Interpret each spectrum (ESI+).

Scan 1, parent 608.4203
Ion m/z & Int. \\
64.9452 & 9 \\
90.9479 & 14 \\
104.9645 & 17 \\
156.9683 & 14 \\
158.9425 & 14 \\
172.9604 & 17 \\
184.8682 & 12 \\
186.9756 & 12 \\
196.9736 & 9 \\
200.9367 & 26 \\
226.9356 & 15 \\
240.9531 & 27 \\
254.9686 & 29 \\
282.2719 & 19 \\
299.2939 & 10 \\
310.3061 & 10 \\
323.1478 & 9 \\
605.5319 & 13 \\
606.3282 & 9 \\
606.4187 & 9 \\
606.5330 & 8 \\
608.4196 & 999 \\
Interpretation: Tentative composition C31H64NO6P2+. A better scan would help confirm this. It comes off at 474 s.

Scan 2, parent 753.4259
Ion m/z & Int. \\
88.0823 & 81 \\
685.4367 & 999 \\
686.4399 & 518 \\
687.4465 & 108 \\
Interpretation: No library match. Formula candidates: C40H67O9P2+ (score 0.09, explains 81%). It comes off at 500 s.

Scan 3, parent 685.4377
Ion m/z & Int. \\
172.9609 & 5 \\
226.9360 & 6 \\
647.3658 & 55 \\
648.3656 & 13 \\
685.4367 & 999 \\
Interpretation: Tentative composition C42H63NaO4P+. This ion alone may not settle the call. It comes off at 464 s.

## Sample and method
Mass spectrometer: impact HD
Run details: run type: pooled QC
Title: Human Skin Microbiome Isolates
